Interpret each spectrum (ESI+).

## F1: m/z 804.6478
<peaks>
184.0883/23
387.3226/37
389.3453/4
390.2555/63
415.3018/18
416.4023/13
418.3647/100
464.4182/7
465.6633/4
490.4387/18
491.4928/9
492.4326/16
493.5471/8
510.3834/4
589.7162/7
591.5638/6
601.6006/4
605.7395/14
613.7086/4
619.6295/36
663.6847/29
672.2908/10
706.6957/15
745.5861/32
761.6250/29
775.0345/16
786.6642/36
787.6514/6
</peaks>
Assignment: C45H91NO8P+; most likely C45H90NO8P as [M+H]+. No structure assigned. A better scan would help confirm this. Estimated probability 0.72. Retention 3529 s.
Fragment ions: m/z 490.4387 C28H61NO3P+ | m/z 415.3018 C30H39O+

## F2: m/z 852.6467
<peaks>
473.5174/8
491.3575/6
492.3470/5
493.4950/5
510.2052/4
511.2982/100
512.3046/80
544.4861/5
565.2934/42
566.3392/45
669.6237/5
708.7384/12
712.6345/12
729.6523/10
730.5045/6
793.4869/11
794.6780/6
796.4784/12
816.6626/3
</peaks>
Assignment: Ion formula probably C49H91NO8P+. A better scan would help confirm this. Retention 3421 s.

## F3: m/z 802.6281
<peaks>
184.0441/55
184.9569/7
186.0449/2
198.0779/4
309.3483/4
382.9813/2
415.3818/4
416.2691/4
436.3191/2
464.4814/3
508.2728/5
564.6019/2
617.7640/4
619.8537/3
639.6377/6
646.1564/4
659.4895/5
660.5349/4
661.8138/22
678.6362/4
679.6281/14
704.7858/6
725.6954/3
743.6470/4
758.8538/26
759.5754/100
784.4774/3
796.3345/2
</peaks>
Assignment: A weak lead: PC 37:1, C45H88NO8P, [M+H]+. A better scan would help confirm this. Estimated probability 0.60. Retention 3594 s.
Fragment ions: m/z 678.6362 C43H84NO4+ (loss of C2H5O4P)

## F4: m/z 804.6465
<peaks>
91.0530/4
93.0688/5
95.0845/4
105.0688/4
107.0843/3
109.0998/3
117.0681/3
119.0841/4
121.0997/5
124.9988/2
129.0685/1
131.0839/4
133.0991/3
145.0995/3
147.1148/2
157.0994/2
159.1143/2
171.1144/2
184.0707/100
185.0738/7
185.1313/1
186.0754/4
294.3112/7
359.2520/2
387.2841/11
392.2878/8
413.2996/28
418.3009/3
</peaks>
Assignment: Ion formula probably C45H91NO8P+. A better scan would help confirm this. Retention 3590 s.

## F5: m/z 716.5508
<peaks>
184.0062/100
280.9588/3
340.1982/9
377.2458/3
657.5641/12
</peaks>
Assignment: Ion formula probably C40H77NO7P+. The selected precursor is its M+2 isotope peak. Estimated probability 0.68. Retention 3311 s.

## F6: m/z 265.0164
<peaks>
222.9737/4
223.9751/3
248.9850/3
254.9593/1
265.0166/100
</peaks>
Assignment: Reads as inorganic or metal-containing ion. Estimated probability 0.80. Retention 3352 s.

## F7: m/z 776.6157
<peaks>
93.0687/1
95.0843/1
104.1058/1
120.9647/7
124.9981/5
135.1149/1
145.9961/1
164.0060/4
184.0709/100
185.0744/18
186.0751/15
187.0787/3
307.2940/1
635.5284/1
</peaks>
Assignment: Ion formula probably C43H87NO8P+. Retention 3583 s.

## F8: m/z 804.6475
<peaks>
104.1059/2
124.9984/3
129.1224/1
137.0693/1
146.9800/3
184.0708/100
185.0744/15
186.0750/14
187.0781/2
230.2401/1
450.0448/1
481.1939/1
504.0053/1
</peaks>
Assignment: Composition C45H91NO8P+; not identified further. Retention 3467 s.

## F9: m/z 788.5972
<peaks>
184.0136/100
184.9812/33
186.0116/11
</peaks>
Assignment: Ion formula probably C44H85NO8P+. The selected precursor is its M+2 isotope peak. Estimated probability 0.68. Retention 3424 s.

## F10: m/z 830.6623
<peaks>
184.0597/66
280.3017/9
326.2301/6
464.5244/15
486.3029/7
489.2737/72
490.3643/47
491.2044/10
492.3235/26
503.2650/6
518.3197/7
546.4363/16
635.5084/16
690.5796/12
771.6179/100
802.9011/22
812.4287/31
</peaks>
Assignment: Lipid PC 39:1 (C47H92NO8P, [M+H]+); chains and positions are not fixed. A better scan would help confirm this. Estimated probability 0.93. Retention 3561 s.
Fragment ions: m/z 690.5796 C39H81NO6P+ (loss of C8H12O2) | m/z 490.3643 C26H53NO5P+ | m/z 184.0597 C8H10NO4+

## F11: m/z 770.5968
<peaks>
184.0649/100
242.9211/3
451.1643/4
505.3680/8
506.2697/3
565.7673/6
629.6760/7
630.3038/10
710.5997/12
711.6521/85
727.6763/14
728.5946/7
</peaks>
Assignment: Ion formula probably C44H83NO7P+. The selected precursor is its M+2 isotope peak. Estimated probability 0.56. Retention 3568 s.

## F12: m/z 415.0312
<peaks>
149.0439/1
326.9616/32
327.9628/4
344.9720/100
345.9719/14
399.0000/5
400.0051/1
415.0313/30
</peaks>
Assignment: Reads as inorganic or metal-containing ion. Estimated probability 0.80. Retention 3347 s.

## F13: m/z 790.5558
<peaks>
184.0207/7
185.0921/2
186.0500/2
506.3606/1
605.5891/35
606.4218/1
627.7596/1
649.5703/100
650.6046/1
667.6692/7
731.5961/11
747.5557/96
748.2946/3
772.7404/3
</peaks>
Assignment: Ion formula probably C42H81NO10P+. A better scan would help confirm this. Estimated probability 0.80. Retention 3434 s.
Fragment ions: m/z 747.5557 C41H80O9P+ (loss of HNCO) | m/z 649.5703 C41H78O3P+ (loss of CH3NO7) | m/z 605.5891 C40H77O3+ (loss of C2H4NO7P)

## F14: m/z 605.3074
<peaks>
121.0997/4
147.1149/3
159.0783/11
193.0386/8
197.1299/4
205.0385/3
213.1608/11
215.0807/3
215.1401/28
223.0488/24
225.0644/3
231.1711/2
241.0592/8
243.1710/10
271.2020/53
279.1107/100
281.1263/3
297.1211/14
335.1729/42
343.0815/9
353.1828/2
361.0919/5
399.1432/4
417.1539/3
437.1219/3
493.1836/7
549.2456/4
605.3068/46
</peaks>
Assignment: Tentative formulas, best first: C31H45N2O10+ (90% of fragment height). Retention 3478 s.

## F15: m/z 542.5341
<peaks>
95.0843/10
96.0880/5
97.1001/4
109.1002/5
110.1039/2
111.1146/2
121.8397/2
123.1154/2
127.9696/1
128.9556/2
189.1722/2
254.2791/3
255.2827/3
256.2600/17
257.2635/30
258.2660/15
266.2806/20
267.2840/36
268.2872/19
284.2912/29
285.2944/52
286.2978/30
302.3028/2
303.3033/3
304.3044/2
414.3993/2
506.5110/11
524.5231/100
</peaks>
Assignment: Precursor loses H2O to 524.5231, 2 H2O to 506.5110. Retention 3440 s.

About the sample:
Sample origin: Homo sapiens
MS platform: LTQ Orbitrap Velos
Study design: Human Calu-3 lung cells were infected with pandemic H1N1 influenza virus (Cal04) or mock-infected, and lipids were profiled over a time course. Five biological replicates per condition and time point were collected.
Treatment: pandemic H1N1 influenza virus (Cal04)
Material: cultured lung cells, lipid extract
Strain: Calu-3
Extract: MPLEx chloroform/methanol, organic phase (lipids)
Time: 7 h
Method: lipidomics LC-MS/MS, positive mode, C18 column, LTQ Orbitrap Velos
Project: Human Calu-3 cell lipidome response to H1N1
Tags: omics, lipidomics, H7N9
